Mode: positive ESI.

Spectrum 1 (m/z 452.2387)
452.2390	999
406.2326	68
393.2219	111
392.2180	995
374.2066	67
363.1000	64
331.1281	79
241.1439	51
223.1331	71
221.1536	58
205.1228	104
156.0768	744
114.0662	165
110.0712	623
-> Tentative composition C22H34N3O7+. Estimated probability 0.63. Retention 2.6 min.
Peak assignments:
m/z 452.2390 precursor
m/z 406.2326 C21H32N3O5+ loss of CH2O2
m/z 392.2180 C20H30N3O5+ loss of C2H4O2
m/z 374.2066 C20H28N3O4+ loss of C2H6O3
m/z 241.1439 C13H21O4+
m/z 223.1331 C13H19O3+
m/z 221.1536 C14H21O2+
m/z 205.1228 C13H17O2+
m/z 156.0768 C6H10N3O2+
m/z 114.0662 C4H8N3O+
m/z 110.0712 C5H8N3+

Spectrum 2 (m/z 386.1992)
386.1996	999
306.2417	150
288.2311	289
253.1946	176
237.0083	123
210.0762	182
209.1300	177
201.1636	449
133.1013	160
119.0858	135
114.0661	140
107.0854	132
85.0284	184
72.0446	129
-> Losses from the precursor: SO3 to 306.2417. Fragments with one fitting formula: 133.1013 C10H13+, 119.0858 C9H11+, 114.0661 C4H8N3O+, 107.0854 C8H11+, 85.0284 C4H5O2+, 72.0446 C3H6NO+. Retention 2.6 min.

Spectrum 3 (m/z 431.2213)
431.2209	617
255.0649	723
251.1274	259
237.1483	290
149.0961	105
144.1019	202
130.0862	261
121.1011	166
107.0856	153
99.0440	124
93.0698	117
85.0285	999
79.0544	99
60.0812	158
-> Tentative composition C20H35N2O6S+. Estimated probability 0.59. Retention 2.7 min.
Peak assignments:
m/z 431.2209 precursor
m/z 255.0649 C7H15N2O6S+
m/z 251.1274 C14H19O4+
m/z 237.1483 C14H21O3+
m/z 149.0961 C10H13O+
m/z 144.1019 C7H14NO2+
m/z 130.0862 C6H12NO2+
m/z 121.1011 C9H13+
m/z 107.0856 C8H11+
m/z 99.0440 C5H7O2+
m/z 93.0698 C7H9+
m/z 85.0285 C4H5O2+
m/z 79.0544 C6H7+
m/z 60.0812 C3H10N+

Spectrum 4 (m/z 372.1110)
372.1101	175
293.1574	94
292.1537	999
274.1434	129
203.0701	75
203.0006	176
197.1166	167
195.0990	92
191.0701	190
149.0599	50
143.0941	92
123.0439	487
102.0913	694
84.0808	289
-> C16H22NO7S+; most likely C16H21NO7S as [M+H]+. No structure assigned. Estimated probability 0.76. Retention 2.7 min.
Peak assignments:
m/z 372.1101 precursor
m/z 292.1537 C16H22NO4+ loss of SO3
m/z 274.1434 C16H20NO3+ loss of H2O4S
m/z 203.0701 C12H11O3+
m/z 203.0006 C7H7O5S+
m/z 197.1166 C11H17O3+
m/z 191.0701 C11H11O3+
m/z 149.0599 C9H9O2+
m/z 123.0439 C7H7O2+
m/z 102.0913 C5H12NO+
m/z 84.0808 C5H10N+
Ranked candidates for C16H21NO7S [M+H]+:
0.40 O=C(CCC=Cc1ccc(O)c(OS(=O)(=O)O)c1)N1CCC(O)CC1
0.60 not listed

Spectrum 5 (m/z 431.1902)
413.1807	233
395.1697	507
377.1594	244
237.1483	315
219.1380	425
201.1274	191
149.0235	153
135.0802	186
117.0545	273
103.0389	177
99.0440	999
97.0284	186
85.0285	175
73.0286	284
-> C20H31O10+; most likely C20H30O10 as [M+H]+. No structure assigned. This scan alone may not settle the call. Estimated probability 0.78. Retention 2.7 min.
Peak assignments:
m/z 413.1807 C20H29O9+ loss of H2O
m/z 395.1697 C20H27O8+ loss of 2 H2O
m/z 377.1594 C20H25O7+ loss of 3 H2O
m/z 237.1483 C14H21O3+
m/z 219.1380 C14H19O2+
m/z 201.1274 C14H17O+
m/z 149.0235 C8H5O3+
m/z 135.0802 C9H11O+
m/z 117.0545 C5H9O3+
m/z 103.0389 C4H7O3+
m/z 99.0440 C5H7O2+
m/z 97.0284 C5H5O2+
m/z 85.0285 C4H5O2+
m/z 73.0286 C3H5O2+

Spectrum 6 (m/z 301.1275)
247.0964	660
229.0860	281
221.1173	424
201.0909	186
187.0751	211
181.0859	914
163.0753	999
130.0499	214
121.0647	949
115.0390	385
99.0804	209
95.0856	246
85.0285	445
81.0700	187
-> Probably not a sample metabolite as such: calcium adduct ion, CaC8H25N2O7+. Estimated probability 0.52. Retention 2.6 min.

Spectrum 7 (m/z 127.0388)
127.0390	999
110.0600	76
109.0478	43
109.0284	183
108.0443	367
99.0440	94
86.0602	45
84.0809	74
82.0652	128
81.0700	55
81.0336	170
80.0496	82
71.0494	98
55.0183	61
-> Losses from the precursor: H2O to 109.0284, CO to 99.0440, CH2O2 to 81.0336. Fragments with one fitting formula: 109.0284 C6H5O2+, 99.0440 C5H7O2+, 81.0336 C5H5O+, 71.0494 C4H7O+, 55.0183 C3H3O+. Retention 2.7 min.

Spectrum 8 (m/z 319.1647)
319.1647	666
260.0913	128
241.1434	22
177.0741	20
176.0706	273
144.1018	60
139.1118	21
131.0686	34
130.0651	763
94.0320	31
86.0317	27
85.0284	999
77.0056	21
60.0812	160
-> [M+H]+ of C17H22N2O4, probably C[N+](C)(C)CC(CC(=O)[O-])OC(=O)Cc1c[nH]c2ccccc12. Estimated probability 0.72. Retention 2.6 min.
Peak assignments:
m/z 319.1647 precursor
m/z 260.0913 C14H14NO4+ loss of C3H9N
m/z 176.0706 C10H10NO2+ (*OC(=O)Cc1c[nH]c2ccccc12)
m/z 144.1018 C7H14NO2+ (*C(CC(=O)[O-])C[N+](C)(C)C)
m/z 130.0651 C9H8N+ indolylmethyl (quinolinium)
m/z 85.0284 C4H5O2+ acylcarnitine marker
m/z 60.0812 C3H10N+ protonated trimethylamine
Ranked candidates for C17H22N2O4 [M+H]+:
0.72 C[N+](C)(C)CC(CC(=O)[O-])OC(=O)Cc1c[nH]c2ccccc12
0.28 not listed

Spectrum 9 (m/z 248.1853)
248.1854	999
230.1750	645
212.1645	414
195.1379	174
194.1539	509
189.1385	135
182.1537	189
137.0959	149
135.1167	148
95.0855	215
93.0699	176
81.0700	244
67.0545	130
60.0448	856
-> A weak lead: SPB 12:1;O4, C12H25NO4, [M+H]+. Estimated probability 0.55. Retention 2.6 min.
Peak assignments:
m/z 248.1854 precursor
m/z 230.1750 C12H24NO3+ loss of H2O
m/z 212.1645 C12H22NO2+ loss of 2 H2O
m/z 195.1379 C12H19O2+ loss of 2 H2O + NH3
m/z 194.1539 C12H20NO+ loss of 3 H2O
m/z 182.1537 C11H20NO+ loss of CH6O3
m/z 137.0959 C9H13O+
m/z 135.1167 C10H15+
m/z 95.0855 C7H11+
m/z 93.0699 C7H9+
m/z 81.0700 C6H9+
m/z 67.0545 C5H7+
m/z 60.0448 C2H6NO+

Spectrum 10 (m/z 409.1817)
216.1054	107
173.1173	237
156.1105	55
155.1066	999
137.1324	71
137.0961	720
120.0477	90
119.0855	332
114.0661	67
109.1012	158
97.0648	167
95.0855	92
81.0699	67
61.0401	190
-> Fragments with one fitting formula: 173.1173 C9H17O3+, 155.1066 C9H15O2+, 137.1324 C10H17+, 137.0961 C9H13O+, 119.0855 C9H11+, 114.0661 C4H8N3O+, 109.1012 C8H13+, 97.0648 C6H9O+, 95.0855 C7H11+, 81.0699 C6H9+. Retention 2.8 min.

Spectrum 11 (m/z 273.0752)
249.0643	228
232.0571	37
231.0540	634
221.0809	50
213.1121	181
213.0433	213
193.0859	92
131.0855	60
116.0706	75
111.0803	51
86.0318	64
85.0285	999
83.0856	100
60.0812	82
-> Fragments with one fitting formula: 131.0855 C10H11+, 116.0706 C5H10NO2+, 85.0285 C4H5O2+, 83.0856 C6H11+, 60.0812 C3H10N+. Commonly read as 85.0285 (the acylcarnitine marker), though other structures fit. Retention 2.7 min.

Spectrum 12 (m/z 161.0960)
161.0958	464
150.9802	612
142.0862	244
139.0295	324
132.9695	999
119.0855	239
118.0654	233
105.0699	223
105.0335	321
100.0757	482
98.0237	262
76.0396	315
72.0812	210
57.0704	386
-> Tentative composition C11H13O+. Some main peaks are unassigned, so the spectrum may be mixed. Retention 2.7 min.

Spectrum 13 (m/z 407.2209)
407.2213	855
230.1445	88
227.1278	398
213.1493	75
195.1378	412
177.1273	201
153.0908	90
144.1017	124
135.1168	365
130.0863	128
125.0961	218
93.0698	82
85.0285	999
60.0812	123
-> C18H35N2O6S+; most likely C18H34N2O6S as [M+H]+. No structure assigned. This scan alone may not settle the call. Estimated probability 0.83. Retention 2.5 min.
Peak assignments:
m/z 407.2213 precursor
m/z 227.1278 C12H19O4+
m/z 213.1493 C12H21O3+
m/z 195.1378 C12H19O2+
m/z 177.1273 C12H17O+
m/z 153.0908 C9H13O2+
m/z 144.1017 C7H14NO2+
m/z 135.1168 C10H15+
m/z 130.0863 C6H12NO2+
m/z 125.0961 C8H13O+
m/z 93.0698 C7H9+
m/z 85.0285 C4H5O2+
m/z 60.0812 C3H10N+
Ranked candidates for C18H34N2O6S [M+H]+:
0.15 CCCCCC(CC(=O)OC(CC(=O)[O-])C[N+](C)(C)C)SCC(N)C(=O)O (in silico)
0.85 not listed

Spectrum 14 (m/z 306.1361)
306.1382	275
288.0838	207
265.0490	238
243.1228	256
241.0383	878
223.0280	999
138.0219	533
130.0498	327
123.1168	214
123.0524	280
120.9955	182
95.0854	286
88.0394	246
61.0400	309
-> Tentative composition C13H24NO5S+. This scan alone may not settle the call. Estimated probability 0.72. Retention 2.6 min.
Peak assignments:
m/z 306.1382 precursor
m/z 243.1228 C12H19O5+ loss of CH5NS
m/z 138.0219 C3H8NO3S+
m/z 130.0498 C5H8NO3+
m/z 123.1168 C9H15+
m/z 120.9955 C3H5O3S+
m/z 95.0854 C7H11+
m/z 88.0394 C3H6NO2+

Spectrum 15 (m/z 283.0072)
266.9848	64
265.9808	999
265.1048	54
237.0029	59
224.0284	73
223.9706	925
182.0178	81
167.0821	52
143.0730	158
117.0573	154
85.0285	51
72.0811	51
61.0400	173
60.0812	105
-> Tentatively 5-Bromo-tryptophan, NC(Cc1c[nH]c2ccc(Br)cc12)C(=O)O or a related isomer (C11H11BrN2O2, [M+H]+). Likely class: Indoles and derivatives. Estimated probability 0.51. Retention 2.7 min.
Peak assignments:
m/z 265.9808 C11H9BrNO2+ loss of NH3
m/z 237.0029 C10H10BrN2+ loss of CH2O2
m/z 223.9706 C9H7BrNO+ loss of C2H5NO
m/z 167.0821 C8H11N2O2+
m/z 143.0730 C10H9N+•
m/z 117.0573 C8H7N+•
m/z 85.0285 C4H5O2+
Ranked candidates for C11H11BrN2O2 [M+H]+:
0.22 5-Bromo-tryptophan, NC(Cc1c[nH]c2ccc(Br)cc12)C(=O)O
0.18 2-amino-3-(6-bromo-1H-indol-3-yl)propanoic acid, NC(Cc1c[nH]c2cc(Br)ccc12)C(=O)O
0.60 not listed

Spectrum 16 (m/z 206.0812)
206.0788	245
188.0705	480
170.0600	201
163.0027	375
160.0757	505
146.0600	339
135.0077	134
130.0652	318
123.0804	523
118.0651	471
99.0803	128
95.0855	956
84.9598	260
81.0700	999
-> [M+H]+ of C11H11NO3, probably Indolelactic acid, O=C(O)C(O)Cc1c[nH]c2ccccc12. Estimated probability 0.77. Retention 2.8 min.
Peak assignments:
m/z 206.0788 precursor
m/z 188.0705 C11H10NO2+ loss of H2O
m/z 170.0600 C11H8NO+ loss of 2 H2O
m/z 160.0757 C10H10NO+ loss of CH2O2
m/z 146.0600 C9H8NO+ loss of C2H4O2
m/z 130.0652 C9H8N+ indolylmethyl (quinolinium)
m/z 123.0804 C8H11O+ loss of C3HNO2
m/z 118.0651 C8H8N+ (*c1c[nH]c2ccccc12)
m/z 81.0700 C6H9+
Ranked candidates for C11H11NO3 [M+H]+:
0.77 Indolelactic acid, O=C(O)C(O)Cc1c[nH]c2ccccc12
0.23 not listed

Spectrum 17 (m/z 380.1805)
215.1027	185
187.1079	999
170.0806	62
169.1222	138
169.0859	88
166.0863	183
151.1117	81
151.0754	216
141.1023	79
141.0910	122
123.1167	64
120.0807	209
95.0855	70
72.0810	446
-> Tentatively Asp-Val-Phe, CC(C)C(NC(=O)C(N)CC(=O)O)C(=O)NC(Cc1ccccc1)C(=O)O or a related isomer (C18H25N3O6, [M+H]+). Estimated probability 0.52. Retention 2.6 min.
Peak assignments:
m/z 215.1027 C9H15N2O4+
m/z 187.1079 C8H15N2O3+
m/z 170.0806 C8H12NO3+
m/z 169.1222 C10H17O2+
m/z 169.0859 C9H13O3+
m/z 166.0863 C9H12NO2+
m/z 151.1117 C10H15O+
m/z 151.0754 C9H11O2+
m/z 141.1023 C7H13N2O+
m/z 141.0910 C8H13O2+
m/z 123.1167 C9H15+
m/z 120.0807 C8H10N+
m/z 95.0855 C7H11+
m/z 72.0810 C4H10N+
Ranked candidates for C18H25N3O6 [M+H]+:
0.29 Asp-Val-Phe, CC(C)C(NC(=O)C(N)CC(=O)O)C(=O)NC(Cc1ccccc1)C(=O)O
0.71 not listed

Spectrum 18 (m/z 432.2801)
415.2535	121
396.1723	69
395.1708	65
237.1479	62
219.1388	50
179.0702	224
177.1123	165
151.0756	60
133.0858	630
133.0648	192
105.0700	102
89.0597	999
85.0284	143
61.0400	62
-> [M+NH4]+ of C18H38O10, probably Nonaethylene glycol, OCCOCCOCCOCCOCCOCCOCCOCCOCCO. Likely class: Organooxygen compounds. Estimated probability 0.74. Retention 2.6 min.
Peak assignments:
m/z 415.2535 C18H39O10+ loss of NH3
m/z 237.1479 C14H21O3+
m/z 219.1388 C14H19O2+
m/z 179.0702 C10H11O3+
m/z 177.1123 C8H17O4+ (*CCOCCOCCOCCO)
m/z 151.0756 C9H11O2+
m/z 133.0858 C6H13O3+ (*CCOCCOCCO)
m/z 133.0648 C9H9O+
m/z 105.0700 C8H9+
m/z 89.0597 C4H9O2+ (*CCOCCO)
m/z 85.0284 C4H5O2+
Ranked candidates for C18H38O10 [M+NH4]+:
0.74 Nonaethylene glycol, OCCOCCOCCOCCOCCOCCOCCOCCOCCO
0.26 not listed

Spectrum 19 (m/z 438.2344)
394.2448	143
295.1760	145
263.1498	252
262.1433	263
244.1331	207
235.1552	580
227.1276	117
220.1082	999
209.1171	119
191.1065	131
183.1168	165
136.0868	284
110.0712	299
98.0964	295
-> Tentative formulas, best first: C20H32N5O6+ (score 0.22, explains 97%). Losses from the precursor: CO2 to 394.2448, C8H13NO5 to 235.1552. Fragments with one fitting formula: 136.0868 C7H10N3+, 110.0712 C5H8N3+, 98.0964 C6H12N+. Commonly read as 110.0712 (histidine immonium), though other structures fit. Retention 2.6 min.

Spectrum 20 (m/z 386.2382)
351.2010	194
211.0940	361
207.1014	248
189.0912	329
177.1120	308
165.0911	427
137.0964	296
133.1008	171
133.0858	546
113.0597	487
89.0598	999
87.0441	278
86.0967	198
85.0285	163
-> C16H36NO9+; most likely C16H32O9 as [M+NH4]+. No structure assigned. Estimated probability 0.76. Retention 2.7 min.
Peak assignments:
m/z 351.2010 C16H31O8+ loss of H2O + NH3
m/z 207.1014 C12H15O3+
m/z 189.0912 C12H13O2+
m/z 177.1120 C8H17O4+
m/z 165.0911 C10H13O2+
m/z 137.0964 C9H13O+
m/z 133.1008 C10H13+
m/z 133.0858 C6H13O3+
m/z 113.0597 C6H9O2+
m/z 89.0598 C4H9O2+
m/z 87.0441 C4H7O2+
m/z 85.0285 C4H5O2+

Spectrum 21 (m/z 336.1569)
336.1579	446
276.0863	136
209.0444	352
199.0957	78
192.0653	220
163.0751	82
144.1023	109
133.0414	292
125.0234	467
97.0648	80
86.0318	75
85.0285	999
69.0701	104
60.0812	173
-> Tentative formulas, best first: C14H27NO6P+ (score 0.35, explains 75%). Fragments with one fitting formula: 144.1023 C7H14NO2+, 125.0234 C6H5O3+, 97.0648 C6H9O+, 85.0285 C4H5O2+, 69.0701 C5H9+, 60.0812 C3H10N+. Commonly read as 85.0285 (the acylcarnitine marker), though other structures fit. Retention 2.8 min.

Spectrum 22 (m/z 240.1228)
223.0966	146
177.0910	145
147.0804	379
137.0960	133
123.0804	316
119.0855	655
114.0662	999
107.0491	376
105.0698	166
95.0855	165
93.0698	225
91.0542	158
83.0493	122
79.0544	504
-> Composition C12H18NO4+; not identified further. Likely class: Carboxylic acids and derivatives. Estimated probability 1.00. Retention 2.6 min.
Peak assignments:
m/z 223.0966 C12H15O4+ loss of NH3
m/z 177.0910 C11H13O2+ loss of CH5NO2
m/z 147.0804 C10H11O+ loss of C2H7NO3
m/z 137.0960 C9H13O+
m/z 123.0804 C8H11O+
m/z 119.0855 C9H11+
m/z 107.0491 C7H7O+
m/z 105.0698 C8H9+
m/z 95.0855 C7H11+
m/z 93.0698 C7H9+
m/z 91.0542 C7H7+
m/z 83.0493 C5H7O+
m/z 79.0544 C6H7+

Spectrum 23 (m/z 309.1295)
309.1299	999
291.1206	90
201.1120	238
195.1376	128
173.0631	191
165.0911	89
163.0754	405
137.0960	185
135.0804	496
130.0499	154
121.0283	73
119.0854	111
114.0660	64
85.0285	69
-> Tentative composition C14H22NaO6+. Another ion of the same compound would help confirm this. Estimated probability 0.53. Retention 2.6 min.
Peak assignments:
m/z 309.1299 precursor
m/z 291.1206 C14H20NaO5+ loss of H2O
m/z 201.1120 C10H17O4+
m/z 195.1376 C12H19O2+
m/z 165.0911 C10H13O2+
m/z 163.0754 C10H11O2+
m/z 137.0960 C9H13O+
m/z 135.0804 C9H11O+
m/z 121.0283 C7H5O2+
m/z 119.0854 C9H11+
m/z 85.0285 C4H5O2+

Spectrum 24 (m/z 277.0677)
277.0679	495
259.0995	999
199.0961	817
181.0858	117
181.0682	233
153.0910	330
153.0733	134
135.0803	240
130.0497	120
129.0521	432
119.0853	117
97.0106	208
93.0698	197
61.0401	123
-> Tentative composition C12H14NaO6+. Another ion of the same compound would help confirm this. Some main peaks are unassigned, so the spectrum may be mixed. Retention 2.7 min.

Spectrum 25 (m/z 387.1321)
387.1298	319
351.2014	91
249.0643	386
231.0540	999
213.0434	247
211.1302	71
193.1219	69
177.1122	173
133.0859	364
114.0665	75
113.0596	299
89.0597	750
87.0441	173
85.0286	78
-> Fragments with one fitting formula: 133.0859 C6H13O3+, 113.0596 C6H9O2+, 89.0597 C4H9O2+, 87.0441 C4H7O2+, 85.0286 C4H5O2+. Commonly read as 133.0859 (polyethylene glycol unit), 89.0597 (polyethylene glycol unit), though other structures fit. Retention 2.7 min.

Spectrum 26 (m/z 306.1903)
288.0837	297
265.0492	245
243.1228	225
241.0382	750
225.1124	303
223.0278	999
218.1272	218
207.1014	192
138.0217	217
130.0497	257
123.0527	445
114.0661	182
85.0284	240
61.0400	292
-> Tentative composition C14H28NO6+. Another ion of the same compound would help confirm this. Estimated probability 0.50. Retention 2.6 min.
Peak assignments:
m/z 243.1228 C12H19O5+ loss of C2H9NO
m/z 225.1124 C12H17O4+ loss of C2H11NO2
m/z 207.1014 C12H15O3+ loss of C2H13NO3
m/z 130.0497 C5H8NO3+
m/z 85.0284 C4H5O2+

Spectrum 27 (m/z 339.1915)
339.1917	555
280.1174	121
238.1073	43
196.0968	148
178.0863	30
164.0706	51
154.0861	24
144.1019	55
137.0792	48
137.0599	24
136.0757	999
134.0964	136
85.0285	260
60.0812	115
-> Tentative formulas, best first: C17H27N2O5+ (score 0.61, explains 93%). Assuming C17H27N2O5+: fragment formulas: 280.1174 C14H18NO5+, 238.1073 C12H16NO4+, 196.0968 C10H14NO3+, 164.0706 C9H10NO2+, 144.1019 C7H14NO2+, 136.0757 C8H10NO+, 134.0964 C9H12N+, 85.0285 C4H5O2+, 60.0812 C3H10N+. Losses from the precursor: C3H9N to 280.1174. Retention 2.7 min.

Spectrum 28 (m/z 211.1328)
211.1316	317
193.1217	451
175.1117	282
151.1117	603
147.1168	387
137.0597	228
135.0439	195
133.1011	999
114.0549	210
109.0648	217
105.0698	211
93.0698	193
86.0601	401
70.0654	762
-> Losses from the precursor: H2O to 193.1217, 2 H2O to 175.1117, C2H4O2 to 151.1117, CH2O2 + H2O to 147.1168. Fragments with one fitting formula: 151.1117 C10H15O+, 147.1168 C11H15+, 133.1011 C10H13+, 109.0648 C7H9O+, 105.0698 C8H9+, 93.0698 C7H9+. Retention 2.7 min.

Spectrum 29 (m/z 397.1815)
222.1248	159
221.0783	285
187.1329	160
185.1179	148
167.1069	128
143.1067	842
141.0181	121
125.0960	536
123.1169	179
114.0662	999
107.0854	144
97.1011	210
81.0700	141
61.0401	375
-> Fragments with one fitting formula: 143.1067 C8H15O2+, 123.1169 C9H15+, 114.0662 C4H8N3O+, 107.0854 C8H11+, 97.1011 C7H13+, 81.0700 C6H9+. Retention 2.6 min.

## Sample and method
Organism: Homo sapiens
Mass spectrometer: Q Exactive
Sample metadata: material: urine; clinical group: no diabetes, overweight; method: C18 RP-UHPLC, positive mode, Q Exactive
Study: IIN - Seed Urine Data
Repository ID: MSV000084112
